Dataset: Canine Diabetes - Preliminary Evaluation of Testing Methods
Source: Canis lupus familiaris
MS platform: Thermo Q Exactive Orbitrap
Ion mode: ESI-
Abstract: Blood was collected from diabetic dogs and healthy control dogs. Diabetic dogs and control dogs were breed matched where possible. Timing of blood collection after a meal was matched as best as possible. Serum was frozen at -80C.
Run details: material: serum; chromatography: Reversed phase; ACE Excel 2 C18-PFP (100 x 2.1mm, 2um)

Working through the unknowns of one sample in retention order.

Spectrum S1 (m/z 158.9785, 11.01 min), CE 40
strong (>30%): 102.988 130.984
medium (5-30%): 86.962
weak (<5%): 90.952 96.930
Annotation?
Probably not a sample metabolite as such: magnesium adduct ion, MgC3H3O6-. This scan alone may not settle the call.

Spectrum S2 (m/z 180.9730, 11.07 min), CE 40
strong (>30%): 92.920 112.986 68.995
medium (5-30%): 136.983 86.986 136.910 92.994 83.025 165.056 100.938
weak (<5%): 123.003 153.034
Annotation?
Precursor loses CO2 to 136.983. Ion formula C3HF3NaO4-; adduct and structure open. Another ion of the same compound would help confirm this.

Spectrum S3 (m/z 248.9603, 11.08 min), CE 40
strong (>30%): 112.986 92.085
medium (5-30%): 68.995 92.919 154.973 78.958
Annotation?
Likely inorganic or metal-containing ion. This scan alone may not settle the call.

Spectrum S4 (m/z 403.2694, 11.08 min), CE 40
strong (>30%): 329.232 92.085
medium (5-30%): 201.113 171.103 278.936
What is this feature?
Ion formula C21H39O7-; adduct and structure open. This scan alone may not settle the call.

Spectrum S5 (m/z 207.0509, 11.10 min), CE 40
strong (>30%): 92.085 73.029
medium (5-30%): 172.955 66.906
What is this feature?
Ion formula probably C7H11O7-. Much of the strong signal is not assigned to this ion.

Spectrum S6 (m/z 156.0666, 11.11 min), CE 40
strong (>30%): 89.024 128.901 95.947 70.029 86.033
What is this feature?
Fragments: 89.024 C3H5O3-, 70.029 C3H4NO-. Likely formula C7H11NO3 ([M-H]-, ion C7H10NO3-).

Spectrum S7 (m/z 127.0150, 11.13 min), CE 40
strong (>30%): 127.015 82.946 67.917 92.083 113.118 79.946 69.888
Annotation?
Likely inorganic or metal-containing ion. The spectrum may be mixed.

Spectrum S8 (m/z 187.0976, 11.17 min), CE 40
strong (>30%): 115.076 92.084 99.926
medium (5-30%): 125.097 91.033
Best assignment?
Fragments: 125.097 C8H13O-, 115.076 C6H11O2-. Likely formula C9H16O4 ([M-H]-, ion C9H15O4-). Much of the strong signal is not assigned to this ion.

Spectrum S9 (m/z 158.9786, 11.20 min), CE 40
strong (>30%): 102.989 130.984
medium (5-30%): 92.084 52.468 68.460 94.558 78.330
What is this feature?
Probably not a sample metabolite as such: magnesium adduct ion, MgC3H3O6-. This scan alone may not settle the call.

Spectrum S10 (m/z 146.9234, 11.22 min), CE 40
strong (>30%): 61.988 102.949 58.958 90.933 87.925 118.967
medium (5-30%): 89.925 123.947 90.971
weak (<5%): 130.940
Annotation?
Likely inorganic or metal-containing ion. The spectrum may be mixed.

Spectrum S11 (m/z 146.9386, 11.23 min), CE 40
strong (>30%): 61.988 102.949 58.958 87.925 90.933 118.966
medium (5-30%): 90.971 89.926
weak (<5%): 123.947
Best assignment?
Likely inorganic or metal-containing ion. The spectrum may be mixed.

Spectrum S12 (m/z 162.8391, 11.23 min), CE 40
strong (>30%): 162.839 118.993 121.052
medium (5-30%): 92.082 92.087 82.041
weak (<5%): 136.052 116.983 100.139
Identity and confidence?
No confident formula. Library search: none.

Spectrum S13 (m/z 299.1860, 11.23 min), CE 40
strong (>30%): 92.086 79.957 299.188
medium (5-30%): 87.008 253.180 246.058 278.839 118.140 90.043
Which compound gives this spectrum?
Ion formula C16H27O5-; adduct and structure open. This scan alone may not settle the call. Much of the strong signal is not assigned to this ion. The spectrum may be mixed.

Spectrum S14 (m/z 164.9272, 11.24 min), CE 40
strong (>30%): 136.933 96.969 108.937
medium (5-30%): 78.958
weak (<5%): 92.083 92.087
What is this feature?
Likely inorganic or metal-containing ion.

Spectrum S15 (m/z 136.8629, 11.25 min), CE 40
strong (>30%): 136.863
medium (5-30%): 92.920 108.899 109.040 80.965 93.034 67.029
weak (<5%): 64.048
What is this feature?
Likely inorganic or metal-containing ion. The spectrum may be mixed.

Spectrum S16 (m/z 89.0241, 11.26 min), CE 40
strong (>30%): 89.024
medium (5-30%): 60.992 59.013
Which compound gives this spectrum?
Precursor loses C2H4 to 60.992, CH2O to 59.013. Assigned ions: 60.992 CHO3-, 59.013 C2H3O2-. Ion formula probably C3H5O3-.
Possible structures for C3H6O3 [M-H]- (probability): Methoxyacetic acid, COCC(=O)O 0.16; oxetane-2,2-diol, OC1(O)CCO1 0.07; 3-hydroxypropionic acid, O=C(O)CCO 0.05; oxetane-2,3-diol, OC1COC1O 0.04; Glyceraldehyde, O=CC(O)CO 0.04; none of these 0.64

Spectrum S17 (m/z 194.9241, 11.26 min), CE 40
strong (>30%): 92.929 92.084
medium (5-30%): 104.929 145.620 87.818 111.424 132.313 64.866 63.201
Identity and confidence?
Likely inorganic or metal-containing ion.

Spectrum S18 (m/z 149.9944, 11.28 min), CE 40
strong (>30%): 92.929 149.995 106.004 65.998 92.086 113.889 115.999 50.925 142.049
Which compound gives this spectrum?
Likely inorganic or metal-containing ion. This scan alone may not settle the call.

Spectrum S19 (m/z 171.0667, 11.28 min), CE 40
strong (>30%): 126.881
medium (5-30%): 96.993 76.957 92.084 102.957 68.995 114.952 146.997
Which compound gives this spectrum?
Ion formula probably C8H11O4-. This scan alone may not settle the call. Much of the strong signal is not assigned to this ion. The spectrum may be mixed.
